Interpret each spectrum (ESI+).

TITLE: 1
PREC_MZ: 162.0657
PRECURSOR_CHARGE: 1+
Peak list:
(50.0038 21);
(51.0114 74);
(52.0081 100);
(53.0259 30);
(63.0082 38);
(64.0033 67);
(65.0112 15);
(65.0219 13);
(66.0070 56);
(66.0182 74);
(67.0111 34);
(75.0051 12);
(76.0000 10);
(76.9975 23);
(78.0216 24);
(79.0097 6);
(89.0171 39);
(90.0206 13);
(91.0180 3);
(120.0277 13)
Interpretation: Ion formula probably C8H8N3O+. This scan alone may not settle the call. Much of the strong signal is not assigned to this ion. Eluted at 0.8 min.

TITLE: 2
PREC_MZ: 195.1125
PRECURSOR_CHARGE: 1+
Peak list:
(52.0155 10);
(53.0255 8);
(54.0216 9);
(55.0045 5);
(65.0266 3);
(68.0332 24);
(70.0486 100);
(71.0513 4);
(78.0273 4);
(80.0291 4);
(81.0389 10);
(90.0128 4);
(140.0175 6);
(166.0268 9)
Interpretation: Ion formula probably C10H15N2O2+. This scan alone may not settle the call. Much of the strong signal is not assigned to this ion. Eluted at 0.9 min.

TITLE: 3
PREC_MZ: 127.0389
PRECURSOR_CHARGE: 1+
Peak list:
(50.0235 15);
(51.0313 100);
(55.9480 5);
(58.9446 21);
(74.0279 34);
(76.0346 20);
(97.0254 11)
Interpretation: Ion formula probably C6H7O3+. Much of the strong signal is not assigned to this ion. Eluted at 0.9 min.

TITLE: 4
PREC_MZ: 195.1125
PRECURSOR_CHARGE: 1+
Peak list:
(53.0467 17);
(55.0655 6);
(63.0363 28);
(67.0317 10);
(68.0631 32);
(70.0781 100);
(98.0780 11);
(106.0661 5) C7H8N+ (loss of C3H7NO2);
(110.0300 2);
(111.0719 21);
(139.0735 3);
(140.0704 5) C7H10NO2+ (loss of C3H5N)
Interpretation: Ion C10H15N2O2+, likely [M+H]+ of C10H14N2O2; structure open. This scan alone may not settle the call. (p = 0.79). Eluted at 0.9 min.
Chance of each structure for C10H14N2O2 [M+H]+: O=C1C2CCCN2C(=O)C2CCCN12: 35%; something else: 65%

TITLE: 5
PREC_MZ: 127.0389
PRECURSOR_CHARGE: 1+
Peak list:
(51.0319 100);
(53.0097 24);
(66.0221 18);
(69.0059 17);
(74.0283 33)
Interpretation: Ion formula probably C6H7O3+. This scan alone may not settle the call. Much of the strong signal is not assigned to this ion. Eluted at 0.9 min.

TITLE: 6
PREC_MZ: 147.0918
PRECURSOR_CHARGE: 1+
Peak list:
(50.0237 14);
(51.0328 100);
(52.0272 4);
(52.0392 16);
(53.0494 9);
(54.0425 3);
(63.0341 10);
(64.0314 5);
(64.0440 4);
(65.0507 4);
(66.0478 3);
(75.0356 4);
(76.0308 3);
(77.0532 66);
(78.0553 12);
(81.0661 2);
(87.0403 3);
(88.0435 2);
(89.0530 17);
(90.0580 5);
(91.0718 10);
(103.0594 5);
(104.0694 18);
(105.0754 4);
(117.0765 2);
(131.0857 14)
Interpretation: Composition C9H11N2+; not identified further. This scan alone may not settle the call. Much of the strong signal is not assigned to this ion. Eluted at 0.9 min.

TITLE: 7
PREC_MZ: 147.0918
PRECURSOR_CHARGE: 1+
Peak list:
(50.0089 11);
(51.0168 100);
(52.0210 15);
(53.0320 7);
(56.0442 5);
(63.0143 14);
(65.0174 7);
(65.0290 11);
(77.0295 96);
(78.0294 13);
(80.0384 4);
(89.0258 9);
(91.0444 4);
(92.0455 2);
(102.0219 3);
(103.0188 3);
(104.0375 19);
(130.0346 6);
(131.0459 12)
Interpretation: Ion formula probably C9H11N2+. Much of the strong signal is not assigned to this ion. Eluted at 0.9 min.

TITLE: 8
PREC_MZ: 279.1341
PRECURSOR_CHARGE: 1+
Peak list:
(51.0168 6);
(54.0155 4);
(55.0111 12);
(57.0247 3);
(60.0361 2);
(61.0227 3);
(65.0316 5);
(69.0253 4);
(71.0039 4);
(77.0296 21);
(81.0439 3);
(90.0332 4);
(91.0439 12);
(92.0501 5);
(93.0598 5);
(104.0361 13);
(106.0493 2);
(117.0481 4);
(118.0506 6) C4H8NO3+ (loss of C10H11NO);
(120.0674 8);
(126.0201 5);
(130.0498 2);
(131.0452 100) C4H7N2O3+ (loss of C10H12O);
(132.0527 62);
(133.0545 6);
(145.0600 6) C5H9N2O3+ (loss of C9H10O);
(146.0644 5);
(147.0739 17)
Interpretation: Likely alpha-ribazole, Cc1cc2ncn(C3OC(CO)C(O)C3O)c2cc1C (C14H18N2O4, [M+H]+). Likely class: Nucleoside and nucleotide analogues. This scan alone may not settle the call. (p = 0.72). Eluted at 0.9 min.
Chance of each structure for C14H18N2O4 [M+H]+: alpha-ribazole, Cc1cc2ncn(C3OC(CO)C(O)C3O)c2cc1C: 72%; 2-(5,6-dimethylbenzimidazol-1-yl)oxane-3,4,5-triol, Cc1cc2ncn(C3OCC(O)C(O)C3O)c2cc1C: 4%; something else: 24%

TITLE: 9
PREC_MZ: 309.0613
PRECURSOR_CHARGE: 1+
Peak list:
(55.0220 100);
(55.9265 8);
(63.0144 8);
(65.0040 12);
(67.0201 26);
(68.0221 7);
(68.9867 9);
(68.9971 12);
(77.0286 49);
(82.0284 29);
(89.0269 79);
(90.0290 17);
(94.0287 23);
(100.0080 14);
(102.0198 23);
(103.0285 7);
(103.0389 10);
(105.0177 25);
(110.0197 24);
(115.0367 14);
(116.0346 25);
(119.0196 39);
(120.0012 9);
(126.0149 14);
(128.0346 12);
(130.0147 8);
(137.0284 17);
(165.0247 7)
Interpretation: Fragments with one fitting formula: 105.0177 C3H5O4+, 102.0198 C3H4NO3+. Formula: undetermined. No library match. Eluted at 0.9 min.

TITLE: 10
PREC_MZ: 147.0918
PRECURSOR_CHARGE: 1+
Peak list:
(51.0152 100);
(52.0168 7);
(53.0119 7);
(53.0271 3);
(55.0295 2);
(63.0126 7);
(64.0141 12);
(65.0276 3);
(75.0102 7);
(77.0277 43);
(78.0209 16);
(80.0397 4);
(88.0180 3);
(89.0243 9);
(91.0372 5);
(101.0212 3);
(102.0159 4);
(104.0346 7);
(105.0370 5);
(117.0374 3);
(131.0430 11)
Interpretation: Composition C9H11N2+; not identified further. This scan alone may not settle the call. Much of the strong signal is not assigned to this ion. Eluted at 0.9 min.

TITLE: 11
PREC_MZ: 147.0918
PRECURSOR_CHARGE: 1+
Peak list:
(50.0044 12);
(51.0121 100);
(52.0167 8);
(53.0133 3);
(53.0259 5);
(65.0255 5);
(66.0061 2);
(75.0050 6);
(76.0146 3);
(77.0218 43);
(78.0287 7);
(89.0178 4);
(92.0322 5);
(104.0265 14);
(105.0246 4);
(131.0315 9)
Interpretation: Composition C9H11N2+; not identified further. Another ion of the same compound would help confirm this. Much of the strong signal is not assigned to this ion. Eluted at 0.9 min.

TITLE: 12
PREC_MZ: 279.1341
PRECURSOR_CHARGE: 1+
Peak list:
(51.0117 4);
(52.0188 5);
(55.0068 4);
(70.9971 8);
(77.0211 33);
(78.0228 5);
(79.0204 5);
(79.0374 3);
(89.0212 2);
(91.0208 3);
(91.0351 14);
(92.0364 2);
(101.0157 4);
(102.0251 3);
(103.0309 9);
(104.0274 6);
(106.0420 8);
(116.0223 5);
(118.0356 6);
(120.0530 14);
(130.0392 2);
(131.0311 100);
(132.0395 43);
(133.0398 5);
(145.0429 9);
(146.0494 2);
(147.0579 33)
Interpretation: Composition C14H19N2O4+; not identified further. This scan alone may not settle the call. Much of the strong signal is not assigned to this ion. Eluted at 0.9 min.

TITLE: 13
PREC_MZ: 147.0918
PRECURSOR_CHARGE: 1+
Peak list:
(51.0223 100) C4H3+ (loss of C5H8N2);
(52.0314 5);
(53.0375 6) C4H5+ (loss of C5H6N2);
(55.0353 2);
(62.0152 3);
(63.0226 17) C5H3+ (loss of C4H8N2);
(64.0178 4);
(65.0381 8) C5H5+ (loss of C4H6N2);
(75.0105 6);
(77.0388 66) C6H5+ phenyl;
(78.0418 34);
(80.0517 8);
(89.0409 8);
(91.0541 8) C7H7+ (loss of C2H4N2);
(104.0485 21) C7H6N+ (loss of C2H5N);
(105.0416 10);
(118.0654 3);
(131.0609 18) C8H7N2+ (loss of CH4);
(132.0682 4)
Interpretation: Likely Dimethylbenzimidazole, Cc1cc2nc[nH]c2cc1C (C9H10N2, [M+H]+). (p = 0.72). Eluted at 0.9 min.
Chance of each structure for C9H10N2 [M+H]+: Dimethylbenzimidazole, Cc1cc2nc[nH]c2cc1C: 72%; something else: 28%

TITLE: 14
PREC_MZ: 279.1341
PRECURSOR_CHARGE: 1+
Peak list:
(51.0243 4) C4H3+;
(53.0371 6) C4H5+;
(55.0163 12) C3H3O+;
(57.0337 26) C3H5O+;
(61.0278 10) C2H5O2+;
(65.0370 13) C5H5+;
(69.0336 6) C4H5O+;
(72.0154 7);
(77.0202 7);
(77.0378 40) C6H5+ phenyl;
(79.0552 28) C6H7+;
(82.0639 7) C5H8N+ (loss of C9H11NO4);
(91.0568 7);
(92.0597 6);
(93.0674 11);
(94.0622 3);
(104.0277 5);
(104.0487 28) C7H6N+ (loss of C7H13NO4);
(105.0454 10) C6H5N2+ (loss of C8H14O4);
(106.0505 7);
(119.0605 3);
(120.0809 17) C8H10N+ (loss of C6H9NO4);
(121.0871 5);
(131.0594 100) C8H7N2+ (loss of C6H12O4);
(132.0669 77);
(133.0712 5);
(145.0769 14) C9H9N2+ from *n1cnc2cc(C)c(C)cc21;
(147.0901 65) C9H11N2+ from *n1cnc2cc(C)c(C)cc21
Interpretation: Likely alpha-ribazole, Cc1cc2ncn(C3OC(CO)C(O)C3O)c2cc1C (C14H18N2O4, [M+H]+). Likely class: Nucleoside and nucleotide analogues. (p = 0.75). Eluted at 0.9 min.
Chance of each structure for C14H18N2O4 [M+H]+: alpha-ribazole, Cc1cc2ncn(C3OC(CO)C(O)C3O)c2cc1C: 75%; 2-(5,6-dimethylbenzimidazol-1-yl)oxane-3,4,5-triol, Cc1cc2ncn(C3OCC(O)C(O)C3O)c2cc1C: 4%; something else: 21%

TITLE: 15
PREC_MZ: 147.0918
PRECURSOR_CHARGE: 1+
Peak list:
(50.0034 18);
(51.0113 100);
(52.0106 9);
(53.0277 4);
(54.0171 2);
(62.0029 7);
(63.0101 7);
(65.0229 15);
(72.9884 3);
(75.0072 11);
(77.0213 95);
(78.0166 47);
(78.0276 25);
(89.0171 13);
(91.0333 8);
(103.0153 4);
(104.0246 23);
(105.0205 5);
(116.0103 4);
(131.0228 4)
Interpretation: Ion formula probably C9H11N2+. Another ion of the same compound would help confirm this. Much of the strong signal is not assigned to this ion. Eluted at 0.9 min.

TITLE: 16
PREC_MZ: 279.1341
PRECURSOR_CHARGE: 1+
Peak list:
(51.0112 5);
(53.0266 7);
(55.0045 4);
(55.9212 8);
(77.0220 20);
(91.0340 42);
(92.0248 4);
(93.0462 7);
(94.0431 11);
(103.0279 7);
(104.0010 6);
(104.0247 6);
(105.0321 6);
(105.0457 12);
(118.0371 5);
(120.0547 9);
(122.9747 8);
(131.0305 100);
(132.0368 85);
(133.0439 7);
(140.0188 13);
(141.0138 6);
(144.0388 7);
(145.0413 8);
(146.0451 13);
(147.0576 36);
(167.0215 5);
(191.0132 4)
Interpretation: Composition C14H19N2O4+; not identified further. This scan alone may not settle the call. Much of the strong signal is not assigned to this ion. Eluted at 0.9 min.

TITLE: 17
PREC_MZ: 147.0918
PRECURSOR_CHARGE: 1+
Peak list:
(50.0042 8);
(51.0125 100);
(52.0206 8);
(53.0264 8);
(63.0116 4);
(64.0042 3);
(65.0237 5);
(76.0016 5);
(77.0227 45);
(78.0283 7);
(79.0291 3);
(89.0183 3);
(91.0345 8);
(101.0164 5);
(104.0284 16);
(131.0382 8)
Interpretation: Ion formula probably C9H11N2+. Another ion of the same compound would help confirm this. Much of the strong signal is not assigned to this ion. Eluted at 0.9 min.

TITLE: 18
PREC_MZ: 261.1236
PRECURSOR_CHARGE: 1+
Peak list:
(51.0108 10);
(52.0067 2);
(53.0267 4);
(55.0071 7);
(57.0099 5);
(63.0119 6);
(65.0252 15);
(66.0317 5);
(67.0281 4);
(68.0346 9);
(70.0512 74);
(71.0534 3);
(77.0230 100) C2H5O3+ (loss of C12H12N2);
(78.0260 11);
(78.9991 5);
(79.0365 6);
(80.0424 5);
(81.0180 3);
(91.0350 34);
(92.0265 3);
(92.0380 3);
(93.0149 2);
(94.0221 5);
(96.0132 2);
(107.0273 26);
(108.0287 3);
(115.0272 2)
Interpretation: Likely cyclo(tyrosyl-prolyl), O=C1NC(Cc2ccc(O)cc2)C(=O)N2CCCC12 or a close isomer (C14H16N2O3, [M+H]+). This scan alone may not settle the call. (p = 0.85). Eluted at 0.9 min.
Chance of each structure for C14H16N2O3 [M+H]+: cyclo(tyrosyl-prolyl), O=C1NC(Cc2ccc(O)cc2)C(=O)N2CCCC12: 85%; something else: 15%

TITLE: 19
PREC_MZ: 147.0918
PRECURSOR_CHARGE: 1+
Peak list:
(50.0145 14);
(51.0223 100) C4H3+ (loss of C5H8N2);
(52.0297 7);
(53.0119 3);
(53.0353 11);
(62.0126 4);
(63.0221 10) C5H3+ (loss of C4H8N2);
(65.0400 7) C5H5+ (loss of C4H6N2);
(76.0288 3);
(77.0383 42) C6H5+ phenyl;
(78.0360 11);
(79.0356 4);
(89.0363 12);
(90.0430 3);
(91.0496 7);
(103.0416 7);
(104.0492 8) C7H6N+ (loss of C2H5N);
(131.0616 16)
Interpretation: Likely Dimethylbenzimidazole, Cc1cc2nc[nH]c2cc1C (C9H10N2, [M+H]+). (p = 0.73). Eluted at 0.9 min.
Chance of each structure for C9H10N2 [M+H]+: Dimethylbenzimidazole, Cc1cc2nc[nH]c2cc1C: 73%; something else: 27%

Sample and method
Organism: Antarctic bacteria
Mass spectrometer: Agilent QTOF
This injection: medium: YES
Dataset: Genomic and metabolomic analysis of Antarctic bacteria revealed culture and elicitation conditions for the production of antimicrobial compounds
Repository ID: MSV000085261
